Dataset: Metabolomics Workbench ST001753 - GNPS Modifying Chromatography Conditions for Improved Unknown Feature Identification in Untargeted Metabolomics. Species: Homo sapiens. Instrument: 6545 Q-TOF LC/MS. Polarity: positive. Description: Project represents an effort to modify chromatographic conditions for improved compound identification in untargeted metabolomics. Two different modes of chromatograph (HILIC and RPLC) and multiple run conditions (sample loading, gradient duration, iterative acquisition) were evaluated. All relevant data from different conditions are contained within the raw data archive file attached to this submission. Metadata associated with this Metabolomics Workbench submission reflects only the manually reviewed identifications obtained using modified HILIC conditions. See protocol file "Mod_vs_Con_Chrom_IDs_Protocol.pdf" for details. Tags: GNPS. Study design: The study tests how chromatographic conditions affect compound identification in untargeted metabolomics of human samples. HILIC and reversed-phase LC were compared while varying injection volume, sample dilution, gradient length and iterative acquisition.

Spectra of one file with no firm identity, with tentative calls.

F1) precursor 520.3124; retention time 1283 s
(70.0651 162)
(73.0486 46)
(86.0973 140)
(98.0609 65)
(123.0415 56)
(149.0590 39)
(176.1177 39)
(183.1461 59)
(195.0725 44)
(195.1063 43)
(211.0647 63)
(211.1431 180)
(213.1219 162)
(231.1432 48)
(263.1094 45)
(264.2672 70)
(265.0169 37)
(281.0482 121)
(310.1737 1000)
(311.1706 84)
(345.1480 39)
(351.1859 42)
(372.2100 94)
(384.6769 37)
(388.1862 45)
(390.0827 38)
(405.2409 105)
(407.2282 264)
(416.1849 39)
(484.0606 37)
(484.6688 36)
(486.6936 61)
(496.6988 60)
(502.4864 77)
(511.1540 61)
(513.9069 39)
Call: Low-mass fragments fit 98.0609 C5H8NO+, 86.0973 C5H12N+, 70.0651 C4H8N+. Possible markers: 70.0651 (proline immonium). No formula scored well. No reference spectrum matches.

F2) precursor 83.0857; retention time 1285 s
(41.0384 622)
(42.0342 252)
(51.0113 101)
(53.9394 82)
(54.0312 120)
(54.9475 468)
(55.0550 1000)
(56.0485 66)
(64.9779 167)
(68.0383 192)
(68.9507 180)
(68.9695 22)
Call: Best ion formula, uncertain: C6H11+. The call may need more than this one scan. Confidence 0.82.
Assigned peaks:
55.0550 C4H7+ (C2H4 lost)
41.0384 C3H5+ (C3H6 lost)

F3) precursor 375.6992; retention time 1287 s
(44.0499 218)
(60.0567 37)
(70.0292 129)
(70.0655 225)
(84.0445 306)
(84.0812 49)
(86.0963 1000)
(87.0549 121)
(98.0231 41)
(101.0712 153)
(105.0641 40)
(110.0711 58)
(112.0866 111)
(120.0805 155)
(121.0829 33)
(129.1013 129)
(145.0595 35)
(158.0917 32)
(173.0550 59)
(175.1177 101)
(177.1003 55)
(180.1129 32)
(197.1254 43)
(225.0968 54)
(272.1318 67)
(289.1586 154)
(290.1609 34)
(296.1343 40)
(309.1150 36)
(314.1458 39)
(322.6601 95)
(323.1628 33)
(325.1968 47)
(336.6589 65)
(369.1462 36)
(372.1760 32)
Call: Low-mass fragments fit 120.0805 C8H10N+, 101.0712 C4H9N2O+, 87.0549 C3H7N2O+, 86.0963 C5H12N+, 84.0445 C4H6NO+, 70.0655 C4H8N+, 70.0292 C3H4NO+, 44.0499 C2H6N+. Possible markers: 120.0805 (phenylalanine immonium), 86.0963 (leucine or isoleucine immonium), 84.0445 (glutamate or glutamine fragment). No formula scored well. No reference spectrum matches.

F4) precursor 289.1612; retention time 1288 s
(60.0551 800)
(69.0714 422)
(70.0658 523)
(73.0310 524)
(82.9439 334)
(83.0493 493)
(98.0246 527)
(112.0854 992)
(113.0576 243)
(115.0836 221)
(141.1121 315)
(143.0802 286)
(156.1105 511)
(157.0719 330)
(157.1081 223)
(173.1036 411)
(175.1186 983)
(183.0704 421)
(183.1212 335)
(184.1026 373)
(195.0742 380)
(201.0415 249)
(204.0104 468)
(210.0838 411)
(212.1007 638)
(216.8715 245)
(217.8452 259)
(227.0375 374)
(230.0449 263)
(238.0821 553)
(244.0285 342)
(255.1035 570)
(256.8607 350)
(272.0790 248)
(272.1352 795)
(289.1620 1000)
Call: Losses from the precursor: NH3 to 272.1352. Low-mass fragments fit 98.0246 C4H4NO2+, 70.0658 C4H8N+. Possible markers: 70.0658 (proline immonium). No formula scored well. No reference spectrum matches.

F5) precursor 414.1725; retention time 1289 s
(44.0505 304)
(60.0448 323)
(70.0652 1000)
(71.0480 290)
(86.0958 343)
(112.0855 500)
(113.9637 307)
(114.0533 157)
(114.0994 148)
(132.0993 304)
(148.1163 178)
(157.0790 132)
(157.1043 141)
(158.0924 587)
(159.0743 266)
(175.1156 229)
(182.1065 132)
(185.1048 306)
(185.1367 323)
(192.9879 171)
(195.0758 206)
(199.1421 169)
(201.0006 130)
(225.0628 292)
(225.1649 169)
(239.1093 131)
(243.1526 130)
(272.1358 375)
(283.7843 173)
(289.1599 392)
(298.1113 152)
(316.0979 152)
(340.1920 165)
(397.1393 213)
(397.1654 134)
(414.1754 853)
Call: Low-mass fragments fit 86.0958 C5H12N+, 70.0652 C4H8N+, 60.0448 C2H6NO+, 44.0505 C2H6N+. Possible markers: 86.0958 (leucine or isoleucine immonium), 70.0652 (proline immonium). No formula scored well. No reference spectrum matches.

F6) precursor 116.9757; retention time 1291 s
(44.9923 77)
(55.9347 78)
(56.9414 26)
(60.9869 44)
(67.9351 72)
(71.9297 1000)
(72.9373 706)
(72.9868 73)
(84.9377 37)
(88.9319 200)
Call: Likely inorganic or metal-containing ion. Confidence 0.80.

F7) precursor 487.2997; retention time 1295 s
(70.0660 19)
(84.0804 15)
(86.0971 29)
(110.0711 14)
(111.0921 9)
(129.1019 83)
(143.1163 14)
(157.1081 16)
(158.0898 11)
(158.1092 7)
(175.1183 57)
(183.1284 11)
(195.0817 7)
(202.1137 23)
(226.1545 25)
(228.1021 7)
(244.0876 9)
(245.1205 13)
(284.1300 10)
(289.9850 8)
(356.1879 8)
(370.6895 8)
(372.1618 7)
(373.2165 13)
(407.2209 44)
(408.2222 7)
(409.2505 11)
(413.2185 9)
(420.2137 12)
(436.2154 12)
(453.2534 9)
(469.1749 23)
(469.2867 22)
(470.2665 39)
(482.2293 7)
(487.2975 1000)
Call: Losses from the precursor: H2O to 469.2867, C6H6 to 409.2505. Low-mass fragments fit 111.0921 C6H11N2+, 86.0971 C5H12N+, 84.0804 C5H10N+, 70.0660 C4H8N+. Possible markers: 86.0971 (leucine or isoleucine immonium), 84.0804 (lysine or pipecolate immonium), 70.0660 (proline immonium). No formula scored well. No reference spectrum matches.

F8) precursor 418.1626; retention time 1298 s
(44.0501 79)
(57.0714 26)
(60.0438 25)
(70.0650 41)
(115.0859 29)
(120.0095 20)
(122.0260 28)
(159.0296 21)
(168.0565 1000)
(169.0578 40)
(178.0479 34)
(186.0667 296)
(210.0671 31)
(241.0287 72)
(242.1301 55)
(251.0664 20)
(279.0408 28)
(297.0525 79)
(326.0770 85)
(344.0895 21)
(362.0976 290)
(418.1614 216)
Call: [M+H]+ of C19H28ClNO7; probably CC(NC(C)(C)C)C(OC1OC(C(=O)O)C(O)C(O)C1O)c1cccc(Cl)c1 or a near isomer. Confidence 0.71.
Assigned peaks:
418.1614 C19H29ClNO7+ (precursor)
362.0976 C15H21ClNO7+ (C4H8 lost)
242.1301 C13H21ClNO+ (C6H8O6 lost)
186.0667 C9H13ClNO+
168.0565 C9H11ClN+
70.0650 C4H8N+
44.0501 C2H6N+
Chance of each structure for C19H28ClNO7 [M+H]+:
CC(NC(C)(C)C)C(OC1OC(C(=O)O)C(O)C(O)C1O)c1cccc(Cl)c1, p=0.71
CC(C(O)c1cccc(Cl)c1)N(C1OC(C(=O)O)C(O)C(O)C1O)C(C)(C)C, p=0.09
none of these, p=0.20

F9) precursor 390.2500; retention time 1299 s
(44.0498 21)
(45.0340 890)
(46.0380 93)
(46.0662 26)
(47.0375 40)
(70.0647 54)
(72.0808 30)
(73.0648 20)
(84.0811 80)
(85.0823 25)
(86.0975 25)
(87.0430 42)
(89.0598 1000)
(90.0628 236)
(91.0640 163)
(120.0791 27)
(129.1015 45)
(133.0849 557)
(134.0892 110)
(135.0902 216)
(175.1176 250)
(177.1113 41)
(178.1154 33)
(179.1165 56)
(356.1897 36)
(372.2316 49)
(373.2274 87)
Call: Low-mass fragments fit 89.0598 C4H9O2+, 84.0811 C5H10N+, 70.0647 C4H8N+, 45.0340 C2H5O+. Possible markers: 89.0598 (polyethylene glycol unit). No formula scored well. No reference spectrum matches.

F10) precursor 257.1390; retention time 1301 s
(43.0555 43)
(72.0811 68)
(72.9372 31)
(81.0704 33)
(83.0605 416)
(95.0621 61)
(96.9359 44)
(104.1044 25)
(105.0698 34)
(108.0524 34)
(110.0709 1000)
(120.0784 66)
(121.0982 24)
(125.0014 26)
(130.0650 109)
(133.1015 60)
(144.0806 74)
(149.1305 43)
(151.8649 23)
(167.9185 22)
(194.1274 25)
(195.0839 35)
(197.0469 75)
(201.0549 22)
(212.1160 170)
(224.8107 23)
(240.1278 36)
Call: Losses from the precursor: CH3NO to 212.1160. Low-mass fragments fit 144.0806 C10H10N+, 133.1015 C10H13+, 130.0650 C9H8N+, 83.0605 C4H7N2+, 72.0811 C4H10N+. Tentative formulas, best first: C14H17N4O+ (54% of fragment height). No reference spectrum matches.

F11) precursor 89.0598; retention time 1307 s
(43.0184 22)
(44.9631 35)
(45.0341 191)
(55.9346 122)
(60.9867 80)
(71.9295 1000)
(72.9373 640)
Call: C4H9O2+; most likely C4H8O2 as [M+H]+. No structure assigned. Some main peaks are unassigned, so the spectrum may be mixed.

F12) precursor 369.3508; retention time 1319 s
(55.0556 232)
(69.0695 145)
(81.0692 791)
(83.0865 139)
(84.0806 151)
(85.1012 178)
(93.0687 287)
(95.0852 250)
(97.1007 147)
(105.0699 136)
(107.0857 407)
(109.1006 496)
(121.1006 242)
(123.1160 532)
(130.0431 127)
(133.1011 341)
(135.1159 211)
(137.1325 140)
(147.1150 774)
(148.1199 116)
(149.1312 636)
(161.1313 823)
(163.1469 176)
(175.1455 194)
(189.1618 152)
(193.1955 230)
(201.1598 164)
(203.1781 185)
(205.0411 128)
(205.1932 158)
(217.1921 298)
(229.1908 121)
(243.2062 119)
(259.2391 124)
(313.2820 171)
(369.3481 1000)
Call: Low-mass fragments fit 137.1325 C10H17+, 133.1011 C10H13+, 121.1006 C9H13+, 109.1006 C8H13+, 107.0857 C8H11+, 105.0699 C8H9+, 97.1007 C7H13+, 95.0852 C7H11+, 85.1012 C6H13+, 84.0806 C5H10N+, 83.0865 C6H11+, 81.0692 C6H9+, 69.0695 C5H9+. Possible markers: 84.0806 (lysine or pipecolate immonium). No formula scored well. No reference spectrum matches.

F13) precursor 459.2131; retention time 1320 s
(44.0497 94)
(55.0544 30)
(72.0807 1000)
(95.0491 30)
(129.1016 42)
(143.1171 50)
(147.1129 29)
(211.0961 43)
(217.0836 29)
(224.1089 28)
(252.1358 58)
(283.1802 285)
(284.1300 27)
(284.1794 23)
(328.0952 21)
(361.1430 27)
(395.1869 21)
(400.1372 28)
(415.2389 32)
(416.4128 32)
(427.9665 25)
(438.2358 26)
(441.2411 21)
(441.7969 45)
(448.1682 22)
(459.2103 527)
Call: [M+H]+ of C24H30N2O7; a weak lead is 2-Hydroxy-desipramine glucuronide, CNCCCN1c2ccccc2CCc2cc(OC3OC(C(=O)O)C(O)C(O)C3O)ccc21 or something close to it. Confidence 0.69.
Assigned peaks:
459.2103 C24H31N2O7+ (precursor)
283.1802 C18H23N2O+ (C6H8O6 lost)
211.0961 C11H15O4+
143.1171 C7H15N2O+
129.1016 C6H13N2O+
72.0807 C4H10N+
44.0497 C2H6N+
Chance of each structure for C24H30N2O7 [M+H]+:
2-Hydroxy-desipramine glucuronide, CNCCCN1c2ccccc2CCc2cc(OC3OC(C(=O)O)C(O)C(O)C3O)ccc21, p=0.69
none of these, p=0.31

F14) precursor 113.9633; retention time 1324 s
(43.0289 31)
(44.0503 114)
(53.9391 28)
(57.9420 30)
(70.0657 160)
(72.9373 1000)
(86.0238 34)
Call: Likely inorganic or metal-containing ion. Confidence 0.80.

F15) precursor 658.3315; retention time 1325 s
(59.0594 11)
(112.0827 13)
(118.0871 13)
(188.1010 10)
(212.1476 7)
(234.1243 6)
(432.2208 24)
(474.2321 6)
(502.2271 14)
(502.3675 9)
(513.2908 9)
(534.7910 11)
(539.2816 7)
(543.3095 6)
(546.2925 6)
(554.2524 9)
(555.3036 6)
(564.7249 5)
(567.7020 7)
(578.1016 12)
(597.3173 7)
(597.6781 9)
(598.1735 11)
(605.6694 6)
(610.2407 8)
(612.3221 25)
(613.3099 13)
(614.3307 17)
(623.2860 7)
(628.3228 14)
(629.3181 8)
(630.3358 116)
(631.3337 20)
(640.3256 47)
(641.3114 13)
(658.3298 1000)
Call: Losses from the precursor: CO to 630.3358, CH2O to 628.3228, CH3NO to 613.3099, CH2O2 to 612.3221. Low-mass fragments fit 118.0871 C5H12NO2+, 59.0594 C2H7N2+. No formula scored well. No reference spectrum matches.

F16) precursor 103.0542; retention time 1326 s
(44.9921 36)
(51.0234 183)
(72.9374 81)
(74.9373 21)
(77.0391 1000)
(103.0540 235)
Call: Best ion formula, uncertain: C8H7+. Confidence 0.81.
Assigned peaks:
103.0540 C8H7+ (precursor)
77.0391 C6H5+ (C2H2 lost)
51.0234 C4H3+ (C4H4 lost)
